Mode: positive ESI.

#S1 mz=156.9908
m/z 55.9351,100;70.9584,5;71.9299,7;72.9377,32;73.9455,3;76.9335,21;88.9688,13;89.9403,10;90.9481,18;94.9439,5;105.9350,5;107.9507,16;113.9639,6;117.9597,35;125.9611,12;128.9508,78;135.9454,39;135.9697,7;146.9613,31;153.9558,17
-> Reads as inorganic or metal-containing ion. RT 252 s.

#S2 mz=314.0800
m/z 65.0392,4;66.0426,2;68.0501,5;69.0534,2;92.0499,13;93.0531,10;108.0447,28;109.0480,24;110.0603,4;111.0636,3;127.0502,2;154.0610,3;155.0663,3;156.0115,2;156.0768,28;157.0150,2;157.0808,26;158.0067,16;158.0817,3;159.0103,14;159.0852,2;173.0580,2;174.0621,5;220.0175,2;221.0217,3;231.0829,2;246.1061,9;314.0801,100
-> Low-mass fragments fit 156.0768 C6H10N3O2+, 154.0610 C6H8N3O2+, 127.0502 C5H7N2O2+, 110.0603 C6H8NO+, 108.0447 C6H6NO+, 92.0499 C6H6N+, 68.0501 C4H6N+, 65.0392 C5H5+. RT 253 s.

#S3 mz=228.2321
m/z 55.9351,4;57.0706,10 <C4H9+>;60.0451,29 <C2H6NO+>;71.0861,4 <C5H11+>;72.9377,1;74.0607,1;74.9533,1;85.1016,1 <C6H13+>;90.9482,2;105.9351,1;113.9639,1;118.9426,1;118.9677,1;123.9455,1;128.9509,3;135.9454,1;136.9529,1;146.9613,1;163.9402,5;163.9635,1;181.9508,2;186.9563,4;228.2320,100 <precursor>
-> C14H30NO+; most likely C14H29NO as [M+H]+. No structure assigned. This scan alone may not settle the call. RT 254 s.
Chance of each structure for C14H29NO [M+H]+: N-dodecylacetamide, CCCCCCCCCCCCNC(C)=O, p=0.43; none of these, p=0.57

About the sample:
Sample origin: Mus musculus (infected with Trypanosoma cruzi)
MS platform: Q Exactive
Preparation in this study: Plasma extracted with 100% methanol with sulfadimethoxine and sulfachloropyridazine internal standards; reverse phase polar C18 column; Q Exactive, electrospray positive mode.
Sample metadata: method: polar C18, positive mode, Q Exactive; health: chronic Chagas disease; material: blood plasma; treatment: vehicle; latitude and longitude as deposited: 35.19 N, 97.44 W; extract: methanol (100%)
Title: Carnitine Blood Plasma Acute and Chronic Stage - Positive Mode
